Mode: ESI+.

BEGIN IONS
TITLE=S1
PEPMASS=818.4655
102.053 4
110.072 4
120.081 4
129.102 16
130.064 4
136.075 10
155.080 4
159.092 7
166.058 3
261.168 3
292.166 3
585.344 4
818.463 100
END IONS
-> Fragments with one fitting formula: 159.092 C10H11N2+, 120.081 C8H10N+, 110.072 C5H8N3+. Commonly read as 159.092 (tryptophan immonium), 120.081 (phenylalanine immonium), 110.072 (histidine immonium), though other structures fit. Retention time: 5.0 min.

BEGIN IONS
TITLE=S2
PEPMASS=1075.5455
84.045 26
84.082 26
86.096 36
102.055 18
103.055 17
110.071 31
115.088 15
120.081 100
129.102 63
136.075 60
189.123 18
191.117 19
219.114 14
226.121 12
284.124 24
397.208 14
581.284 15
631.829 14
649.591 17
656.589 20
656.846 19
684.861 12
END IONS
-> Best ion formula, uncertain: C53H75N10O14+. Estimated probability 0.54. Retention time: 5.2 min.
Peak assignments: 84.045 C4H6NO+; 84.082 C5H10N+; 86.096 C5H12N+; 102.055 C4H8NO2+; 103.055 C8H7+; 110.071 C5H8N3+; 120.081 C8H10N+; 129.102 C6H13N2O+; 136.075 C8H10NO+; 191.117 C9H13N5+•; 284.124 C12H18N3O5+

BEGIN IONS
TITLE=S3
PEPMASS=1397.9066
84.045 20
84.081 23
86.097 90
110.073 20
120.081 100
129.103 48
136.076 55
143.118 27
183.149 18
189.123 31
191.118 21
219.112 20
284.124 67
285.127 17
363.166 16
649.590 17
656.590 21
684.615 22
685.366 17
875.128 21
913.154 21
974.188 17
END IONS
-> Fragments with one fitting formula: 143.118 C7H15N2O+, 136.076 C8H10NO+, 120.081 C8H10N+, 86.097 C5H12N+, 84.081 C5H10N+, 84.045 C4H6NO+. Commonly read as 136.076 (tyrosine immonium), 120.081 (phenylalanine immonium), 86.097 (leucine or isoleucine immonium), though other structures fit. Retention time: 5.9 min.

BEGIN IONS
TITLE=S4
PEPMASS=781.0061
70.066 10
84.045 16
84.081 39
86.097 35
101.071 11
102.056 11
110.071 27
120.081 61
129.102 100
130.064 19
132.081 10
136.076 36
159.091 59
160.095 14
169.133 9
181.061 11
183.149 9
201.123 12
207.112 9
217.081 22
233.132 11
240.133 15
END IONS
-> Fragments with one fitting formula: 159.091 C10H11N2+, 136.076 C8H10NO+, 132.081 C9H10N+, 129.102 C6H13N2O+, 120.081 C8H10N+, 110.071 C5H8N3+, 101.071 C4H9N2O+, 86.097 C5H12N+, 84.081 C5H10N+, 70.066 C4H8N+. Commonly read as 159.091 (tryptophan immonium), 136.076 (tyrosine immonium), 120.081 (phenylalanine immonium), though other structures fit. Retention time: 5.9 min.

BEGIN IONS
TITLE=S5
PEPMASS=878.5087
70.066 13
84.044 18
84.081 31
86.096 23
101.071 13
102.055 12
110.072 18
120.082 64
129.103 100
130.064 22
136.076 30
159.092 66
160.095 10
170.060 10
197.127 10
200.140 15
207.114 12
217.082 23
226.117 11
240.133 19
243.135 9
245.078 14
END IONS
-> Fragments with one fitting formula: 159.092 C10H11N2+, 136.076 C8H10NO+, 129.103 C6H13N2O+, 120.082 C8H10N+, 110.072 C5H8N3+, 102.055 C4H8NO2+, 101.071 C4H9N2O+, 86.096 C5H12N+, 84.081 C5H10N+, 84.044 C4H6NO+. Commonly read as 159.092 (tryptophan immonium), 136.076 (tyrosine immonium), 120.082 (phenylalanine immonium), though other structures fit. Retention time: 5.9 min.

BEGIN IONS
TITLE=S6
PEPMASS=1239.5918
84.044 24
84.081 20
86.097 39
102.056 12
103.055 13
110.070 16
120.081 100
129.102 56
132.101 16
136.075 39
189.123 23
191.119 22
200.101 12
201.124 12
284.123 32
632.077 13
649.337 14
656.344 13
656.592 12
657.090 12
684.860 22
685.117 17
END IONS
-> Fragments with one fitting formula: 129.102 C6H13N2O+, 120.081 C8H10N+, 103.055 C8H7+, 86.097 C5H12N+, 84.081 C5H10N+, 84.044 C4H6NO+. Commonly read as 120.081 (phenylalanine immonium), 86.097 (leucine or isoleucine immonium), 84.081 (lysine or pipecolate immonium), though other structures fit. Retention time: 5.9 min.

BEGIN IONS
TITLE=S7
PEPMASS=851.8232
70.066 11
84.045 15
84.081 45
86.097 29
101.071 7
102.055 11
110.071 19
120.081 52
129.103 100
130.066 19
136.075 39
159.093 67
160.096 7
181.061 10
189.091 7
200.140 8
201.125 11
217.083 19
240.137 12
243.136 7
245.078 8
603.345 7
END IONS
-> Fragments with one fitting formula: 130.066 C9H8N+, 120.081 C8H10N+, 110.071 C5H8N3+, 102.055 C4H8NO2+, 101.071 C4H9N2O+, 86.097 C5H12N+, 84.081 C5H10N+, 84.045 C4H6NO+, 70.066 C4H8N+. Commonly read as 130.066 (indole methylene), 120.081 (phenylalanine immonium), 110.071 (histidine immonium), though other structures fit. Retention time: 5.9 min.

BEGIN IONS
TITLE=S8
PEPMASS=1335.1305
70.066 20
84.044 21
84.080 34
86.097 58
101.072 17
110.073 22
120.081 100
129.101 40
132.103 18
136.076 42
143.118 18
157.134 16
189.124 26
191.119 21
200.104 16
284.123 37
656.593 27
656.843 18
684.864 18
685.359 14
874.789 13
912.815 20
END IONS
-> Fragments with one fitting formula: 157.134 C8H17N2O+, 143.118 C7H15N2O+, 136.076 C8H10NO+, 120.081 C8H10N+, 86.097 C5H12N+, 84.080 C5H10N+, 84.044 C4H6NO+, 70.066 C4H8N+. Commonly read as 136.076 (tyrosine immonium), 120.081 (phenylalanine immonium), 86.097 (leucine or isoleucine immonium), though other structures fit. Retention time: 5.9 min.

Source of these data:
Species: Homo sapiens
Mass spectrometer: maXis
Preparation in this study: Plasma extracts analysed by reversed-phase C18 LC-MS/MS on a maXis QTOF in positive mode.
Material: blood plasma
Method: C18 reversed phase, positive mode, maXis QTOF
Title: ONR - Human-Plasma - QTOF
